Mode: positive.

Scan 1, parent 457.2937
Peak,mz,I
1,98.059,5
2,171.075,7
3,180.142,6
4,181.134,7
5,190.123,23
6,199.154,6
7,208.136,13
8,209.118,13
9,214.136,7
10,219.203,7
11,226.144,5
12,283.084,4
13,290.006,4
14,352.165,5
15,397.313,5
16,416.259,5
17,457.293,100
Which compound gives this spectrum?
Ion formula probably C28H41O5+. A better scan would help confirm this. Retention time: 420 s.

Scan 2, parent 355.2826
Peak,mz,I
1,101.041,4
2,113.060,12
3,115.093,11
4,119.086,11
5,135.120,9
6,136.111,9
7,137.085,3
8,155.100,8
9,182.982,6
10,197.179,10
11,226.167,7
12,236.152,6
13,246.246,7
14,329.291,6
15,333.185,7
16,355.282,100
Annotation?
Composition C21H39O4+; not identified further. A better scan would help confirm this. Retention time: 418 s.

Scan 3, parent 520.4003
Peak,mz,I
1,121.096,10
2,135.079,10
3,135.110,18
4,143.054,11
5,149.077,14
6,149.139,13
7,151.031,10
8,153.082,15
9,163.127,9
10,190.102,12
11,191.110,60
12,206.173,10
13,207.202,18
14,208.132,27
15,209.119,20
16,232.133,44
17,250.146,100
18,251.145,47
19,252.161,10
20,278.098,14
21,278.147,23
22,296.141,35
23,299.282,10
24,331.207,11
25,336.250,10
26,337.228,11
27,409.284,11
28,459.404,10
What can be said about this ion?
Small ions: 149.139 C5H17N4O+, 121.096 C4H13N2O2+. Retention time: 529 s.

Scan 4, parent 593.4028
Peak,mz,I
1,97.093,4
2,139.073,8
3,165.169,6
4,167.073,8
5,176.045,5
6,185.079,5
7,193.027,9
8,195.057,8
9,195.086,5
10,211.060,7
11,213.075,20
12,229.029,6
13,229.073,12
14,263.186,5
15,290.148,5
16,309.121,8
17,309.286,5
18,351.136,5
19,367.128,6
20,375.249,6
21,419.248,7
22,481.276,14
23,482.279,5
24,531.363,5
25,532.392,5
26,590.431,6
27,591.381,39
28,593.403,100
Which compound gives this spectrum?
Ion formula probably C32H58NaO8+. A better scan would help confirm this. Retention time: 522 s.

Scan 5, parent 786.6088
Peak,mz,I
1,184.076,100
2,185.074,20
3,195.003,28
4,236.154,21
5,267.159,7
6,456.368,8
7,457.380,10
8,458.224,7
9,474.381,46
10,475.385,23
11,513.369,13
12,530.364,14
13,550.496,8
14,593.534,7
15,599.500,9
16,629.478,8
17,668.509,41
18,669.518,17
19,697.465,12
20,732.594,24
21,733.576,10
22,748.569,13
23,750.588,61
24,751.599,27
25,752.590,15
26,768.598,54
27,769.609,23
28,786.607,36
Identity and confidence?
Neutral losses: H2O to 768.598, 2 H2O to 750.588. Retention time: 439 s.

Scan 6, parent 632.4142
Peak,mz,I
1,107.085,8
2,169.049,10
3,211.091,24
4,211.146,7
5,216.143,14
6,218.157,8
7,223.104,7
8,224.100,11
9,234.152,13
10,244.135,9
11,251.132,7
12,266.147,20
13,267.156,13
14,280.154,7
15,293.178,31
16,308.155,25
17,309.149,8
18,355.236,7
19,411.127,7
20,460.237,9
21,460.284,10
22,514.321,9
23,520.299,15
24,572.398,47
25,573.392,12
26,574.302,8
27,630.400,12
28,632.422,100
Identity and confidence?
Small ions: 107.085 C8H11+. Retention time: 493 s.

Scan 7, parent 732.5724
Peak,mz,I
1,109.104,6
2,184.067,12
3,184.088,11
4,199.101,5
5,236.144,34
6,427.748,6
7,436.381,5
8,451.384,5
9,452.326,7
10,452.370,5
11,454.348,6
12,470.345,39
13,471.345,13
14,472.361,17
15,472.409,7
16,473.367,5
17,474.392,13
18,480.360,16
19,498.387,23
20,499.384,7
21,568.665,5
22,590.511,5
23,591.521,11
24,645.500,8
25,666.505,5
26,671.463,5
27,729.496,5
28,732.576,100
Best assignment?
Ion formula probably C44H78NO7+. A better scan would help confirm this. (p = 0.64). Retention time: 471 s.

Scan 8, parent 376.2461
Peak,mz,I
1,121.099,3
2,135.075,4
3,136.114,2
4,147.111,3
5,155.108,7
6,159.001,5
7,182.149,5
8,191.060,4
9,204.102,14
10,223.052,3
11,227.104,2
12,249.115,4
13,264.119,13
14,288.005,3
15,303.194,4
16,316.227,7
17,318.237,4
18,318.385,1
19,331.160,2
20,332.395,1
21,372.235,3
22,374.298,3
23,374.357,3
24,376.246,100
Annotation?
Neutral losses: C2H4O2 to 316.227. Ion formula probably C22H34NO4+. A better scan would help confirm this. Retention time: 414 s.

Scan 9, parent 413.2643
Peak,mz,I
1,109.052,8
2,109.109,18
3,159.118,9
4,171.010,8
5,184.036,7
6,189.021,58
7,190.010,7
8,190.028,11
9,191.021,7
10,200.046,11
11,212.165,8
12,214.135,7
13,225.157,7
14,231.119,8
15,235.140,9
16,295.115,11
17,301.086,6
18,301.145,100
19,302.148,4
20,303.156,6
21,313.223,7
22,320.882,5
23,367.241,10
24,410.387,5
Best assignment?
Composition C24H38NaO4+; not identified further. Some main peaks are unassigned, so the spectrum may be mixed. Retention time: 509 s.

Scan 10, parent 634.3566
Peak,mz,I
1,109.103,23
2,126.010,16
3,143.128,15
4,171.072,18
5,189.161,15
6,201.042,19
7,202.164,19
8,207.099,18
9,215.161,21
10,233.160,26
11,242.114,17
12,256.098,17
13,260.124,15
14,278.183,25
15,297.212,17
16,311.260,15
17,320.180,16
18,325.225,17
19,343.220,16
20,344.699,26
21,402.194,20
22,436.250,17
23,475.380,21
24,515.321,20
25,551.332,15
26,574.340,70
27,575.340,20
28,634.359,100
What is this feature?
Small ions: 143.128 C6H15N4+. Retention time: 421 s.

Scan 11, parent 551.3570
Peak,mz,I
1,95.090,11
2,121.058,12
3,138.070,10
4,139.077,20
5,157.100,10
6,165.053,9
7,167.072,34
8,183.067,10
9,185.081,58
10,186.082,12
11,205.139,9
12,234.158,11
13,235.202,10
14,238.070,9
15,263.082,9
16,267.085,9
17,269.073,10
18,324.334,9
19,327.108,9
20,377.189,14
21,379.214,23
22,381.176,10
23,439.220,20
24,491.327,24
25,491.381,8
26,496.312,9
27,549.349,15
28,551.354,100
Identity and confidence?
Ion formula probably C29H52NaO8+. A better scan would help confirm this. Some main peaks are unassigned, so the spectrum may be mixed. Retention time: 492 s.

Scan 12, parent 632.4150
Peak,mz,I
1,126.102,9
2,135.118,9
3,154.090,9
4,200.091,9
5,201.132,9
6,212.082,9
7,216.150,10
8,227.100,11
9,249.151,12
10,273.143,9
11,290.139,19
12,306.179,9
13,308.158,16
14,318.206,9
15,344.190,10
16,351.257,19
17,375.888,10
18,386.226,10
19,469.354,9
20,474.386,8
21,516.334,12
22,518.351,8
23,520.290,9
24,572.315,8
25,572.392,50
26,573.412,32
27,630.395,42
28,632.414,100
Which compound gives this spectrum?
Neutral losses: C2H4O2 to 572.392. Small ions: 135.118 C10H15+. Retention time: 493 s.

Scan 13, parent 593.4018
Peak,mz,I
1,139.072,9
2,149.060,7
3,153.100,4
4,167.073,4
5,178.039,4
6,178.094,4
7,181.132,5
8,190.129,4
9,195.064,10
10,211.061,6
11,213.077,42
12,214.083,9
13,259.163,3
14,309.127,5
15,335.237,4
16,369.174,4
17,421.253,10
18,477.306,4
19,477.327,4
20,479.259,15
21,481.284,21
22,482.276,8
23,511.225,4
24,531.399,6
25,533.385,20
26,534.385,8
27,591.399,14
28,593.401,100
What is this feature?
Likely formula C32H58O8 ([M+Na]+, ion C32H58NaO8+). Retention time: 524 s.

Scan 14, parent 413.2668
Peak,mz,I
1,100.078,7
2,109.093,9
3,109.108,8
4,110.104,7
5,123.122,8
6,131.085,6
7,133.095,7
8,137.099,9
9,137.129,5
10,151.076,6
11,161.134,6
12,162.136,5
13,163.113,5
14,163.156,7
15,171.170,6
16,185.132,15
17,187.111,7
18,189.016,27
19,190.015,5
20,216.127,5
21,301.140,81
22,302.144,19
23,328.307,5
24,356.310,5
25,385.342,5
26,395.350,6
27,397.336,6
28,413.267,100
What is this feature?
Likely formula C24H38O4 ([M+Na]+, ion C24H38NaO4+). Likely class: Benzene and substituted derivatives. (p = 0.87). Retention time: 509 s.
Candidates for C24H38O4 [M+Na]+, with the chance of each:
  Dioctyl Phthalate, CCCCCCCCOC(=O)c1ccccc1C(=O)OCCCCCCCC (0.10)
  Diisooctyl phthalate, CC(C)CCCCCOC(=O)c1ccccc1C(=O)OCCCCCC(C)C (0.05)
  other (0.85)

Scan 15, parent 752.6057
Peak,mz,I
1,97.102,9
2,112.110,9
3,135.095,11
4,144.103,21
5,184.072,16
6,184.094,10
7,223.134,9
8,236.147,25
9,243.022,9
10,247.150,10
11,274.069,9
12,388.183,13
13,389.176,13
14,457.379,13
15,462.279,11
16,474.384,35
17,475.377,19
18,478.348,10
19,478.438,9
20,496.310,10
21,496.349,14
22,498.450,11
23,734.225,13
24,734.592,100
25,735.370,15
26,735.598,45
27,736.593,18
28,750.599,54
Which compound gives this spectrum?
Neutral losses: H2O to 734.592. Ion formula probably C44H82NO8+. The call may need more than this one scan. (p = 0.69). Retention time: 420 s.

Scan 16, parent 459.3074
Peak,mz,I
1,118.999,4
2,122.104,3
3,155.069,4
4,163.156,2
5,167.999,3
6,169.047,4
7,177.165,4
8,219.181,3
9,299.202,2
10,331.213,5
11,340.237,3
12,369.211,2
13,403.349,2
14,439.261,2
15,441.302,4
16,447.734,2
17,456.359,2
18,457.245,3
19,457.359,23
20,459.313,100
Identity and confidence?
Ion formula probably C28H43O5+. A better scan would help confirm this. Retention time: 448 s.

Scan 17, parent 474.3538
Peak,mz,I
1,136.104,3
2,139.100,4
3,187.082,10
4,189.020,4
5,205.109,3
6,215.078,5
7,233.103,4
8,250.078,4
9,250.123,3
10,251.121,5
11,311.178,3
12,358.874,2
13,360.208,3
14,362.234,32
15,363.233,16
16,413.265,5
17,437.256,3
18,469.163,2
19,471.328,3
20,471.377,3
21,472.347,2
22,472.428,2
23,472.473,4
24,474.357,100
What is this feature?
Ion formula probably C29H48NO4+. A better scan would help confirm this. Retention time: 507 s.

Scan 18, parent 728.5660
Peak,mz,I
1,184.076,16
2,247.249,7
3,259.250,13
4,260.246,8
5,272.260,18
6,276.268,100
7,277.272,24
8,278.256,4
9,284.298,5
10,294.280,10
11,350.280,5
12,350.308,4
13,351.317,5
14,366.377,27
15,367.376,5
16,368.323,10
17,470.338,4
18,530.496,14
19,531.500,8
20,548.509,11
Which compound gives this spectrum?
Ion formula probably C41H78NO9+. A better scan would help confirm this. (p = 0.81). Retention time: 530 s.

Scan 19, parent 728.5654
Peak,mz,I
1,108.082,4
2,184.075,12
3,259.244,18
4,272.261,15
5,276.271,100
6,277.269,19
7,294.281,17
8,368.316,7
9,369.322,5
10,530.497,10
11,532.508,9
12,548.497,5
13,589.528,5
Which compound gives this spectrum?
Ion formula probably C41H78NO9+. A better scan would help confirm this. Retention time: 530 s.

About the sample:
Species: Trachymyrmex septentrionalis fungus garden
Acquired on: maXis
Method: C18 UHPLC, maXis Q-TOF ESI
Extract: DCM:MeOH 2:1
Material: fungus garden
Title: 20180213 NSF FGA metadata MassIVE
Keywords: Fungus-growing Ants, Trachymyrmex septentrionalis
Repository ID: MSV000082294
